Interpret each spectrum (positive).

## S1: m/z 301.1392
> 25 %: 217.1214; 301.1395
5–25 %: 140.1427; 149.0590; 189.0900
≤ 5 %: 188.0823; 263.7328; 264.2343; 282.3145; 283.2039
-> Tentative composition C16H22NaO4+. The call may need more than this one scan. Observed at 1071 s.
Structure candidates for C16H22O4 [M+Na]+, most likely first: Dibutyl phthalate, CCCCOC(=O)c1ccccc1C(=O)OCCCC 14%; Diisobutyl phthalate, CC(C)COC(=O)c1ccccc1C(=O)OCC(C)C 3%; other 83%
Assigned peaks: 301.1395 C16H22NaO4+ (precursor); 217.1214 C14H17O2+ loss of C2H5NaO2; 189.0900 C12H13O2+; 149.0590 C9H9O2+

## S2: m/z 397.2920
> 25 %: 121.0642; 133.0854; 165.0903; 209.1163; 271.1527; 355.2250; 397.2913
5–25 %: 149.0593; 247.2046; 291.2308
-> Tentatively nonoxynol 4, CCCCCCCCCc1ccc(OCCOCCOCCOCCO)cc1 or a related isomer (C23H40O5, [M+H]+). Observed at 1062 s.
Structure candidates for C23H40O5 [M+H]+, most likely first: nonoxynol 4, CCCCCCCCCc1ccc(OCCOCCOCCOCCO)cc1 8%; CCCCCCC(C)(C)c1ccc(OCCOCCOCCOCCO)cc1 6%; other 86%
Assigned peaks: 397.2913 C23H41O5+ (precursor); 291.2308 C19H31O2+; 271.1527 C14H23O5+; 247.2046 C17H27O+; 209.1163 C12H17O3+; 165.0903 C10H13O2+; 149.0593 C9H9O2+; 121.0642 C8H9O+

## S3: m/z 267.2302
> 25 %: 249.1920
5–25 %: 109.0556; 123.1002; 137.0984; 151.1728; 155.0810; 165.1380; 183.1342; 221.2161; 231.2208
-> Composition C17H31O2+; not identified further. A better scan would help confirm this. Some main peaks are unassigned, so the spectrum may be mixed. Observed at 1110 s.

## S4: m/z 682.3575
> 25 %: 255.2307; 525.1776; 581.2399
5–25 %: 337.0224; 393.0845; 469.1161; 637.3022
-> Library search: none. Ranked ion formulas (unconfirmed): C29H57NNaO15+ 0.22. Losses from the precursor: C2H7N to 637.3022. Observed at 1052 s.

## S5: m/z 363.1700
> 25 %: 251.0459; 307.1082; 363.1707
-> Ion C20H28O4P+, likely [M+H]+ of C20H27O4P; structure open. Likely class: Organic phosphoric acids and derivatives. Observed at 1183 s.
Structure candidates for C20H27O4P [M+H]+, most likely first: bis(4-tert-butylphenyl) hydrogen phosphate, CC(C)(C)c1ccc(OP(=O)(O)Oc2ccc(C(C)(C)C)cc2)cc1 28%; bis(2-tert-butylphenyl) hydrogen phosphate, CC(C)(C)c1ccccc1OP(=O)(O)Oc1ccccc1C(C)(C)C 8%; other 64%
Assigned peaks: 363.1707 C20H28O4P+ (precursor); 307.1082 C16H20O4P+ loss of C4H8; 251.0459 C12H12O4P+

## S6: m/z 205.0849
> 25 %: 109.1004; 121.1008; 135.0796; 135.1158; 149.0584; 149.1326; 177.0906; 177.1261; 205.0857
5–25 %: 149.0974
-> Tentative composition C12H13O3+. Observed at 1161 s.

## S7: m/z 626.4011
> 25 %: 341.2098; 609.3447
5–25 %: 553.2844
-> Composition C37H56NO7+; not identified further. A better scan would help confirm this. Some main peaks are unassigned, so the spectrum may be mixed. Observed at 1081 s.

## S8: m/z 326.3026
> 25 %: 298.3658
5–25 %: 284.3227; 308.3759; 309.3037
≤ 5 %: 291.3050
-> Tentative composition C20H40NO2+. Observed at 1176 s.

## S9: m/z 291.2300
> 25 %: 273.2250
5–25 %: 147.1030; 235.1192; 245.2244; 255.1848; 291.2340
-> Ion C19H31O2+, likely [M+H]+ of C19H30O2; structure open. Some main peaks are unassigned, so the spectrum may be mixed. Observed at 1094 s.

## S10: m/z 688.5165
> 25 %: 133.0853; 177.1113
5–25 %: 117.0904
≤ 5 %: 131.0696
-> Tentatively CCCCCCCCCCCCOCCOCCOCCOCCOCCOCCOCCOCCOCCOCCOCCO or a related isomer (C34H70O12, [M+NH4]+). Likely class: Organooxygen compounds. Observed at 1066 s.
Structure candidates for C34H70O12 [M+NH4]+, most likely first: CCCCCCCCCCCCOCCOCCOCCOCCOCCOCCOCCOCCOCCOCCOCCO 69%; other 31%
Assigned peaks: 177.1113 C8H17O4+; 133.0853 C6H13O3+; 131.0696 C6H11O3+; 117.0904 C6H13O2+

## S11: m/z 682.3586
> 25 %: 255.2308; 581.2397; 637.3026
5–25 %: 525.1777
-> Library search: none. Ranked ion formulas (unconfirmed): C31H56NO15+ 0.46. Losses from the precursor: C2H7N to 637.3026. Observed at 1112 s.

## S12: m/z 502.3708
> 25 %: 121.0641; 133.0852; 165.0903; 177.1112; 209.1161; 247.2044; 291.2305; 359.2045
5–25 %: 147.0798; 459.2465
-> Tentatively CCCCCCCCCc1ccc(OCCOCCOCCOCCOCCOCCO)cc1 or a related isomer (C27H48O7, [M+NH4]+). Likely class: Benzene and substituted derivatives. Observed at 1051 s.
Structure candidates for C27H48O7 [M+NH4]+, most likely first: CCCCCCCCCc1ccc(OCCOCCOCCOCCOCCOCCO)cc1 37%; CCCCCCC(C)(C)c1ccc(OCCOCCOCCOCCOCCOCCO)cc1 29%; CCC(C)CCC(CC)c1ccc(OCCOCCOCCOCCOCCOCCO)cc1 4%; other 30%
Assigned peaks: 359.2045 C18H31O7+; 247.2044 C17H27O+; 209.1161 C12H17O3+; 165.0903 C10H13O2+; 147.0798 C10H11O+; 121.0641 C8H9O+

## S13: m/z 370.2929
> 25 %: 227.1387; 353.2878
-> Tentative composition C21H40NO4+. Some main peaks are unassigned, so the spectrum may be mixed. Observed at 1093 s.

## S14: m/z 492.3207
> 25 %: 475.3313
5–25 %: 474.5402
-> Tentative composition C28H47NO4P+. A better scan would help confirm this. Some main peaks are unassigned, so the spectrum may be mixed. Observed at 1170 s.

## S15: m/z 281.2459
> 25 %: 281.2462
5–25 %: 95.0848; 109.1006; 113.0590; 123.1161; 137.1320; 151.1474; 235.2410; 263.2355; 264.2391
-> Composition C18H33O2+; not identified further. Observed at 1075 s.
Assigned peaks: 281.2462 C18H33O2+ (precursor); 263.2355 C18H31O+ loss of H2O; 235.2410 C17H31+ loss of CH2O2; 151.1474 C11H19+; 137.1320 C10H17+; 123.1161 C9H15+; 113.0590 C6H9O2+; 109.1006 C8H13+; 95.0848 C7H11+

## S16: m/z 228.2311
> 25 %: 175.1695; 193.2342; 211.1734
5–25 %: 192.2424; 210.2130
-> Tentative composition C14H30NO+. A better scan would help confirm this. Some main peaks are unassigned, so the spectrum may be mixed. Observed at 1134 s.

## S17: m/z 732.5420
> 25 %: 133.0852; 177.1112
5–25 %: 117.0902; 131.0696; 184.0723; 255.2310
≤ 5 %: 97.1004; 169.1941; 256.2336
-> Tentatively CCCCCCCCCCCCOCCOCCOCCOCCOCCOCCOCCOCCOCCOCCOCCOCCO or a related isomer (C36H74O13, [M+NH4]+). Likely class: Organooxygen compounds. Observed at 1049 s.
Structure candidates for C36H74O13 [M+NH4]+, most likely first: CCCCCCCCCCCCOCCOCCOCCOCCOCCOCCOCCOCCOCCOCCOCCOCCO 56%; other 44%
Assigned peaks: 255.2310 C16H31O2+; 184.0723 C9H12O4+•; 177.1112 C8H17O4+; 169.1941 C12H25+; 133.0852 C6H13O3+; 131.0696 C6H11O3+; 117.0902 C6H13O2+; 97.1004 C7H13+

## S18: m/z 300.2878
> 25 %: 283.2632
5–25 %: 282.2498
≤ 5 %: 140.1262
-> Composition C18H38NO2+; not identified further. Observed at 1147 s.

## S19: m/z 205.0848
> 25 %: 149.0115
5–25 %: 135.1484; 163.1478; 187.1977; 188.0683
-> Tentative composition C12H13O3+. A better scan would help confirm this. Some main peaks are unassigned, so the spectrum may be mixed. Observed at 1100 s.

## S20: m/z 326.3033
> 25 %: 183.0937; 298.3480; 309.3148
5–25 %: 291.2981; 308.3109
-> Composition C20H40NO2+; not identified further. A better scan would help confirm this. Some main peaks are unassigned, so the spectrum may be mixed. Observed at 1114 s.

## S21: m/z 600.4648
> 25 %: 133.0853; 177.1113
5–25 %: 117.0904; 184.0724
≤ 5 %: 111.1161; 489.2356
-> [M+NH4]+ of C30H62O10; probably Polidocanol, CCCCCCCCCCCCOCCOCCOCCOCCOCCOCCOCCOCCOCCO or a near isomer. Likely class: Organooxygen compounds. Observed at 1100 s.
Structure candidates for C30H62O10 [M+NH4]+, most likely first: Polidocanol, CCCCCCCCCCCCOCCOCCOCCOCCOCCOCCOCCOCCOCCO 89%; other 11%
Assigned peaks: 184.0724 C9H12O4+•; 177.1113 C8H17O4+; 133.0853 C6H13O3+; 117.0904 C6H13O2+; 111.1161 C8H15+

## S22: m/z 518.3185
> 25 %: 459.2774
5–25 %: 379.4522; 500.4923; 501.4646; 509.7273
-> Composition C24H50NNaO7P+; not identified further. A better scan would help confirm this. Some main peaks are unassigned, so the spectrum may be mixed. Observed at 1156 s.

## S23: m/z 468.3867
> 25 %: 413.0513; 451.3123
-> Tentative composition C24H54NO7+. A better scan would help confirm this. Some main peaks are unassigned, so the spectrum may be mixed. Observed at 1163 s.

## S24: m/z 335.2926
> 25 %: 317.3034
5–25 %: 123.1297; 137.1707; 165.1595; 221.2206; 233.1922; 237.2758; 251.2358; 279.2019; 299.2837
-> Composition C22H39O2+; not identified further. A better scan would help confirm this. Some main peaks are unassigned, so the spectrum may be mixed. Observed at 1143 s.

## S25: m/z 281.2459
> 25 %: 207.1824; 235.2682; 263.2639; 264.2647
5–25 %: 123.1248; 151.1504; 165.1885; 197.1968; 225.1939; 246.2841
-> Composition C18H33O2+; not identified further. A better scan would help confirm this. Some main peaks are unassigned, so the spectrum may be mixed. Observed at 1137 s.

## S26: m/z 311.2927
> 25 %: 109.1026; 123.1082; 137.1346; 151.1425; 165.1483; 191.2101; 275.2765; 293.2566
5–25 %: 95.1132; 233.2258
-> Ion C20H39O2+, likely [M+H]+ of C20H38O2; structure open. Some main peaks are unassigned, so the spectrum may be mixed. Observed at 1146 s.

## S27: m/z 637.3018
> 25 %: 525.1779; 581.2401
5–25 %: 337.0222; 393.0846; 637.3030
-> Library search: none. Ranked ion formulas (unconfirmed): C29H49O15+ 0.73. The first would be C29H48O15 as [M+H]+. Under C29H49O15+: assigned ions: 581.2401 C25H41O15+, 525.1779 C21H33O15+, 393.0846 C11H21O15+, 337.0222 C7H13O15+. Losses from the precursor: C4H8 to 581.2401. Observed at 1098 s.

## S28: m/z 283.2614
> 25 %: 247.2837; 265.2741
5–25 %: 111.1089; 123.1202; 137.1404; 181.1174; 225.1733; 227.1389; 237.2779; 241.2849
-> Tentative composition C18H35O2+. Some main peaks are unassigned, so the spectrum may be mixed. Observed at 1127 s.

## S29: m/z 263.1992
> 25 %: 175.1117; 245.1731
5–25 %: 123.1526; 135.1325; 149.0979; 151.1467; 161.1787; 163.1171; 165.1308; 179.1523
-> Composition C17H27O2+; not identified further. A better scan would help confirm this. Some main peaks are unassigned, so the spectrum may be mixed. Observed at 1079 s.

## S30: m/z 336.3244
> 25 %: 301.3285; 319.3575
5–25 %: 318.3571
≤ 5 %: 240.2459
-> Composition C22H42NO+; not identified further. A better scan would help confirm this. Some main peaks are unassigned, so the spectrum may be mixed. Observed at 1130 s.

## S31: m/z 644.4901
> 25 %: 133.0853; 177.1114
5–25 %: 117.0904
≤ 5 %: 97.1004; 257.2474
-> Tentatively CCCCCCCCCCCCOCCOCCOCCOCCOCCOCCOCCOCCOCCOCCO or a related isomer (C32H66O11, [M+NH4]+). Likely class: Organooxygen compounds. Observed at 1076 s.
Structure candidates for C32H66O11 [M+NH4]+, most likely first: CCCCCCCCCCCCOCCOCCOCCOCCOCCOCCOCCOCCOCCOCCO 70%; other 30%
Assigned peaks: 177.1114 C8H17O4+; 133.0853 C6H13O3+; 117.0904 C6H13O2+; 97.1004 C7H13+

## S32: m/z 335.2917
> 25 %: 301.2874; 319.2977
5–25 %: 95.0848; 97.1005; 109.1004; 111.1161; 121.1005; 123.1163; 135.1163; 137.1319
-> Ion C22H39O2+, likely [M+H]+ of C22H38O2; structure open. Observed at 1068 s.

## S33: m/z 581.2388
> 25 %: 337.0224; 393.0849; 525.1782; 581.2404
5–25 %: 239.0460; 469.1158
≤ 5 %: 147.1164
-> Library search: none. Ranked ion formulas (unconfirmed): C29H43O8P2+ 0.19; C23H42NaO15+ 0.14. Losses from the precursor: C4H8 to 525.1782. Observed at 1057 s.

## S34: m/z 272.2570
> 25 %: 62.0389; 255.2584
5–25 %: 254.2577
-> Tentative composition C16H34NO2+. Some main peaks are unassigned, so the spectrum may be mixed. Observed at 1095 s.

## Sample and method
Sample origin: Homo sapiens
Instrument: LTQ Orbitrap Velos
Treatment: icMERS-CoV infection
Extract: MPLEx chloroform phase (lipids)
Material: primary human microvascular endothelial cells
Time: 12 h
Method: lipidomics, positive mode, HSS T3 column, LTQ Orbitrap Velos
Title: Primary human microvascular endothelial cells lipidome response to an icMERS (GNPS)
